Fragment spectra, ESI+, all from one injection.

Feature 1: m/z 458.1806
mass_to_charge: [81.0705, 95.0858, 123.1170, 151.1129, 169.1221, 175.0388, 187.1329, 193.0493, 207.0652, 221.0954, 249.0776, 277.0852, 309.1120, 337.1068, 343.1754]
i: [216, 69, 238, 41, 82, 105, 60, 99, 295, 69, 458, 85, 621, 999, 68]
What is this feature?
By mass alone: 123.1170 C9H15+, 95.0858 C7H11+, 81.0705 C6H9+. tR 281 s.

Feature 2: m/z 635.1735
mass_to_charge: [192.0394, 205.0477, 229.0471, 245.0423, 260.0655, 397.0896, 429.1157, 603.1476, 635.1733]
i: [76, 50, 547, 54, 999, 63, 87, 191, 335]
ion: [null, "C9H10NaO4+", "C11H10NaO4+", "C11H10NaO5+", "C12H13NaO5+•", "C19H18NaO8+", "C20H22NaO9+", "C30H28NaO12+", "C31H32NaO13+ (precursor)"]
What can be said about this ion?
Best ion formula, uncertain: C31H32NaO13+. tR 268 s.

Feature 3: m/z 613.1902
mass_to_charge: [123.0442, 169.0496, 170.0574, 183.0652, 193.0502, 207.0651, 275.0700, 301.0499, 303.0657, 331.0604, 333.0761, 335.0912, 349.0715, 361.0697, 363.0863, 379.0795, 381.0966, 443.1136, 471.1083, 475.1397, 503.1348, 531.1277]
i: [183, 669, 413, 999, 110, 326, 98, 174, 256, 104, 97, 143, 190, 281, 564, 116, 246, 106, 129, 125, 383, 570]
ion: ["C7H7O2+", "C8H9O4+", "C8H10O4+•", "C9H11O4+", "C10H9O4+", "C11H11O4+", "C18H11O3+", null, "C19H11O4+", "C20H11O5+", "C20H13O5+", "C20H15O5+", "C20H13O6+", null, "C21H15O6+", null, "C21H17O7+", null, null, "C27H23O8+", "C28H23O9+", null]
What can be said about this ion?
Ion C31H33O13+, likely [M+H]+ of C31H32O13; structure open. tR 269 s.

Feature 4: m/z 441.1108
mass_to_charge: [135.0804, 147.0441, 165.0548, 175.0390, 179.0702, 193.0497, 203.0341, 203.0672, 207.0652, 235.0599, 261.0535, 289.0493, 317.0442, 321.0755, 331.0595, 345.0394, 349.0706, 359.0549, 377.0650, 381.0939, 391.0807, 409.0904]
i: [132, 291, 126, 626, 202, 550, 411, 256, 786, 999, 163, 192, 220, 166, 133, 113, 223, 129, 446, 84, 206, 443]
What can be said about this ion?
Reads as metal adduct ion. tR 274 s.

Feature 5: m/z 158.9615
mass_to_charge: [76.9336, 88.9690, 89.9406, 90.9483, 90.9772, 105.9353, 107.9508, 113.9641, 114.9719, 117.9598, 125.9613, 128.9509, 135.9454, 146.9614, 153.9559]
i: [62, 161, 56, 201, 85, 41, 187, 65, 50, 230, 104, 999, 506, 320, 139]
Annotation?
Reads as inorganic or metal-containing ion. tR 273 s.

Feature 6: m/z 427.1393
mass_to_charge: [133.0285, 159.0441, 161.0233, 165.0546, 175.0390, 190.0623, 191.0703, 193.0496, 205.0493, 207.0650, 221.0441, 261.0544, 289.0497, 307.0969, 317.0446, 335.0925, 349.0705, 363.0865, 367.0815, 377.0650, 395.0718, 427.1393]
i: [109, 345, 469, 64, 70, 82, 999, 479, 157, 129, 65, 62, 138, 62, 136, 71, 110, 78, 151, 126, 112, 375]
ion: ["C8H5O2+", "C10H7O2+", "C9H5O3+", "C9H9O3+", "C10H7O3+", null, "C11H11O3+", "C10H9O4+", "C11H9O4+", "C11H11O4+", "C11H9O5+", "C17H9O3+", null, "C19H15O4+", null, "C20H15O5+", "C20H13O6+", "C21H15O6+", "C20H15O7+", null, null, "C23H23O8+ (precursor)"]
What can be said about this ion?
Ion C23H23O8+, likely [M+H]+ of C23H22O8; structure open. tR 284 s.

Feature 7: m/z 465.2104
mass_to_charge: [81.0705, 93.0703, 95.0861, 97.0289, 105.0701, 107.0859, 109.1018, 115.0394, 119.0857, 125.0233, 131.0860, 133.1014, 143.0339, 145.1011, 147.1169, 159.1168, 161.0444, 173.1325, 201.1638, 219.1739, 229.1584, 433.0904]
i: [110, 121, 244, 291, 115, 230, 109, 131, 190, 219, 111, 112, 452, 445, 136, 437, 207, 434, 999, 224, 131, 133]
ion: ["C6H9+", "C7H9+", "C7H11+", "C5H5O2+", "C8H9+", "C8H11+", "C8H13+", "C5H7O3+", "C9H11+", "C6H5O3+", "C10H11+", "C10H13+", "C6H7O4+", "C11H13+", "C11H15+", "C12H15+", "C6H9O5+", "C13H17+", "C15H21+", "C15H23O+", "C16H21O+", null]
Best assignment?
Best ion formula, uncertain: C24H33O9+. tR 277 s.

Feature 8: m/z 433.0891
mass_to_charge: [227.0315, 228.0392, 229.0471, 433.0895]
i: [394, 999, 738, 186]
ion: ["C11H8NaO4+", "C11H9NaO4+•", "C11H10NaO4+", "C22H18NaO8+ (precursor)"]
What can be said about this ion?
Best ion formula, uncertain: C22H18NaO8+. tR 277 s.

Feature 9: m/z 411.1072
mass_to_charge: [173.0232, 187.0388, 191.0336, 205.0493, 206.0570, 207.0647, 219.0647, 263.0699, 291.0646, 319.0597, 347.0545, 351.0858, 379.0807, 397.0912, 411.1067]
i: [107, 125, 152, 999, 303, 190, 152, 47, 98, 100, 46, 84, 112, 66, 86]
ion: [null, "C11H7O3+", "C10H7O4+", "C11H9O4+", "C11H10O4+•", "C11H11O4+", "C12H11O4+", null, null, "C19H11O5+", null, null, null, null, "C22H19O8+ (precursor)"]
Best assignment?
Best ion formula, uncertain: C22H19O8+. tR 276 s.

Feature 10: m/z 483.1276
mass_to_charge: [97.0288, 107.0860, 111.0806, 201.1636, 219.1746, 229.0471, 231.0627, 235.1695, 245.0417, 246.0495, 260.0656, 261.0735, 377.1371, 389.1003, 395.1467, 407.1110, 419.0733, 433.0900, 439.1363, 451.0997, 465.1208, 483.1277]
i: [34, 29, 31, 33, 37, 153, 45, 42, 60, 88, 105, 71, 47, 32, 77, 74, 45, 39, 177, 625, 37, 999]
ion: ["C5H5O2+", "C8H11+", "C7H11O+", "C15H21+", null, "C11H10NaO4+", "C11H12NaO4+", null, null, null, "C12H13NaO5+•", "C12H14NaO5+", "C21H22NaO5+", "C21H18NaO6+", "C21H24NaO6+", "C21H20NaO7+", null, null, "C22H24NaO8+", "C22H20NaO9+", null, "C23H24NaO10+ (precursor)"]
Which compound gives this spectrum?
Best ion formula, uncertain: C23H24NaO10+. tR 269 s.

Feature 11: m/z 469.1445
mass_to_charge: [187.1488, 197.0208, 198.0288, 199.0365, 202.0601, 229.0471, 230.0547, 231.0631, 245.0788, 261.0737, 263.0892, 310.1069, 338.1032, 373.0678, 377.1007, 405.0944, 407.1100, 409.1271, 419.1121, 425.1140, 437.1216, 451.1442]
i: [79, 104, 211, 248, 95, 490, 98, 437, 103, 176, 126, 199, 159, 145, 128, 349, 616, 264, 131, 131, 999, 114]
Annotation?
Not annotated. tR 269 s.

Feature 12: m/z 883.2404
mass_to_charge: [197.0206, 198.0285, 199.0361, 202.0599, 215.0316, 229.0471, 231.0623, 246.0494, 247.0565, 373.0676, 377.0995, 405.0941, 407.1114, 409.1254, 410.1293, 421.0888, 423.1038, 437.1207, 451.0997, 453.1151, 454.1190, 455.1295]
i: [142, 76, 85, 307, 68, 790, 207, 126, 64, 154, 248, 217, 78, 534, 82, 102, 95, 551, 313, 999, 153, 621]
ion: ["C10H6NaO3+", null, "C10H8NaO3+", "C10H11NaO3+•", "C10H8NaO4+", "C11H10NaO4+", null, null, null, null, "C20H18NaO6+", "C21H18NaO7+", "C21H20NaO7+", "C21H22NaO7+", null, null, null, "C22H22NaO8+", "C22H20NaO9+", "C22H22NaO9+", null, "C31H19O4+"]
What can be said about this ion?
Best ion formula, uncertain: C44H44NaO18+. This scan alone may not settle the call. tR 276 s.

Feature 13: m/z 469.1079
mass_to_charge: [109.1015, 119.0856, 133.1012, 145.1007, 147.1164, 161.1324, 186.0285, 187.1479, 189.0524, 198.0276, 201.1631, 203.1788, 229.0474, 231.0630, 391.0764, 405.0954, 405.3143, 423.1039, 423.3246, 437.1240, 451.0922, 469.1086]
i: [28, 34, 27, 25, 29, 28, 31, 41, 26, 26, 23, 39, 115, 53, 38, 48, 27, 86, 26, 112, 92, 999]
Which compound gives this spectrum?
Mass differences fit CH2O2 to 423.1039. By mass alone: 161.1324 C12H17+, 133.1012 C10H13+, 119.0856 C9H11+, 109.1015 C8H13+. tR 265 s.

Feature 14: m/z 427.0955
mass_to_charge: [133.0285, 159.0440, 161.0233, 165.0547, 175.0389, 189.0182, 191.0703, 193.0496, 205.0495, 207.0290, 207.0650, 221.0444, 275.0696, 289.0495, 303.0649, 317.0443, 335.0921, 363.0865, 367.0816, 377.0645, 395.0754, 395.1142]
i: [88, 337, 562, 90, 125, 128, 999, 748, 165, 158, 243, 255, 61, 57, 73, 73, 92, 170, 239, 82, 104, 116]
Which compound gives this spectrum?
Probably not a sample metabolite as such: calcium adduct ion, CaC14H27O10S+. tR 266 s.

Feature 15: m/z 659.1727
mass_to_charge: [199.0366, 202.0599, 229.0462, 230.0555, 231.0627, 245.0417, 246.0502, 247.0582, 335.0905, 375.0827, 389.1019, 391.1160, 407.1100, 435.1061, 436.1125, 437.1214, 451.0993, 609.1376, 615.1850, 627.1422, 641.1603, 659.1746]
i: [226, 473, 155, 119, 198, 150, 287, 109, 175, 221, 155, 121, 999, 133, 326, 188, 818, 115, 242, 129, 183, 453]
ion: ["C10H8NaO3+", "C10H11NaO3+•", null, "C11H11NaO4+•", "C11H12NaO4+", null, "C11H11NaO5+•", "C11H12NaO5+", "C18H16NaO5+", null, null, "C21H20NaO6+", "C21H20NaO7+", "C22H20NaO8+", "C22H21NaO8+•", "C22H22NaO8+", null, null, "C32H32NaO11+", null, null, "C33H32NaO13+ (precursor)"]
What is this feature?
Ion C33H32NaO13+, likely [M+Na]+ of C33H32O13; structure open. tR 285 s.

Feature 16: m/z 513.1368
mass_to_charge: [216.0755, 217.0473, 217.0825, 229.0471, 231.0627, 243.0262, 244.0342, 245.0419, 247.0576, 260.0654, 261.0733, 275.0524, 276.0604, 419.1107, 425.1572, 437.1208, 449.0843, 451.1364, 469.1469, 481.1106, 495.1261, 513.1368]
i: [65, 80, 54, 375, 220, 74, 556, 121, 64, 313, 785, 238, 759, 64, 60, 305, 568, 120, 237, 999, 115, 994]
ion: [null, "C10H10NaO4+", null, "C11H10NaO4+", "C11H12NaO4+", "C11H8NaO5+", "C11H9NaO5+•", "C11H10NaO5+", "C11H12NaO5+", "C12H13NaO5+•", "C12H14NaO5+", "C12H12NaO6+", "C12H13NaO6+•", "C22H20NaO7+", "C22H26NaO7+", "C22H22NaO8+", null, "C23H24NaO8+", "C23H26NaO9+", "C23H22NaO10+", "C24H24NaO10+", "C24H26NaO11+ (precursor)"]
What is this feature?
Ion C24H26NaO11+, likely [M+Na]+ of C24H26O11; structure open. tR 273 s.

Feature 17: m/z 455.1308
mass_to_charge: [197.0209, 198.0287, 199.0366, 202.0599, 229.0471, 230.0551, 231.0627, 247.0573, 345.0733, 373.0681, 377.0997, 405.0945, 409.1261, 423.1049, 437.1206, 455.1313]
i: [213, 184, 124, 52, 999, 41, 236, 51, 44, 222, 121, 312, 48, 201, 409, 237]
ion: ["C10H6NaO3+", "C10H7NaO3+•", "C10H8NaO3+", null, "C11H10NaO4+", null, "C11H12NaO4+", "C11H12NaO5+", null, null, "C20H18NaO6+", null, "C21H22NaO7+", "C21H20NaO8+", "C22H22NaO8+", "C22H24NaO9+ (precursor)"]
Annotation?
Best ion formula, uncertain: C22H24NaO9+. tR 277 s.

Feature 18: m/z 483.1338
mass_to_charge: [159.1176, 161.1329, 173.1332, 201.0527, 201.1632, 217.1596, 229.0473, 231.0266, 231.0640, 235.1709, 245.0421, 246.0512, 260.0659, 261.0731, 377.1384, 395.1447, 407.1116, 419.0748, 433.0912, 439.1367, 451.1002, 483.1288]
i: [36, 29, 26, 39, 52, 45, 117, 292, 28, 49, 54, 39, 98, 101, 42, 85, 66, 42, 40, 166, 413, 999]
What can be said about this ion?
By mass alone: 173.1332 C13H17+, 161.1329 C12H17+, 159.1176 C12H15+. tR 271 s.

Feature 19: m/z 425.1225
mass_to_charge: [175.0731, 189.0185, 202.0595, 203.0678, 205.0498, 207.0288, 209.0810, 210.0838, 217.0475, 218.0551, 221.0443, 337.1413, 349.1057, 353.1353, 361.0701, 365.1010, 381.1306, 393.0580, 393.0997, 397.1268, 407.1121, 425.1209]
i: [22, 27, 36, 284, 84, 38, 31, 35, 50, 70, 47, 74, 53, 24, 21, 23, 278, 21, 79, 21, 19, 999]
ion: ["C9H12NaO2+", null, null, "C10H12NaO3+", "C11H9O4+", "C10H7O5+", "C11H13O4+", null, "C10H10NaO4+", "C10H11NaO4+•", "C11H9O5+", "C19H22NaO4+", "C19H18NaO5+", null, null, "C19H18NaO6+", "C20H22NaO6+", null, null, "C20H22NaO7+", "C21H20NaO7+", "C21H22NaO8+ (precursor)"]
Best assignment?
Best ion formula, uncertain: C21H22NaO8+. tR 267 s.

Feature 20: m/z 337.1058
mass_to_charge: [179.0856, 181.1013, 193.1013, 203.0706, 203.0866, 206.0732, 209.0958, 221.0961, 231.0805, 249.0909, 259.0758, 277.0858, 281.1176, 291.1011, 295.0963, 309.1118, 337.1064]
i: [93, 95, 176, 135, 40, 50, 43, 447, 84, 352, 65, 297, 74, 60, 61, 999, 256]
ion: ["C14H11+", "C14H13+", "C15H13+", "C12H11O3+", "C16H11+", null, "C15H13O+", "C16H13O+", "C17H11O+", "C17H13O2+", "C18H11O2+", "C18H13O3+", "C18H17O3+", null, "C18H15O4+", "C19H17O4+", "C20H17O5+ (precursor)"]
Identity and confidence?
Best ion formula, uncertain: C20H17O5+. tR 282 s.

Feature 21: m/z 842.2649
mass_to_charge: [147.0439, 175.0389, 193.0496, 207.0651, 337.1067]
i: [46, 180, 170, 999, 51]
ion: ["C9H7O2+", "C10H7O3+", "C10H9O4+", "C11H11O4+", "C20H17O5+"]
What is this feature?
Best ion formula, uncertain: C44H44NO16+. This ion alone may not settle the call. tR 282 s.

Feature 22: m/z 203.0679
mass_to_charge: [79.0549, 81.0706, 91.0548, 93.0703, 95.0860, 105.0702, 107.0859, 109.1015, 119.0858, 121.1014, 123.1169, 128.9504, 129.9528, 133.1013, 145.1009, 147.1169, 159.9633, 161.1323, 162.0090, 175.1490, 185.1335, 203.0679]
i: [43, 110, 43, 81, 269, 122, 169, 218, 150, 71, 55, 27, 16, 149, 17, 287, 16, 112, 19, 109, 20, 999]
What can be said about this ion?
The ion is C10H12NaO3+. tR 268 s.

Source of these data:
Organism or sample type: Stachytarpheta cayennensis
MS platform: Q Exactive
This injection: material: plant; latitude and longitude as deposited: 21.62 N, 158.02 W; extract: methanol-water (4:1); method: C18 reverse phase, positive mode, Q Exactive
Dataset: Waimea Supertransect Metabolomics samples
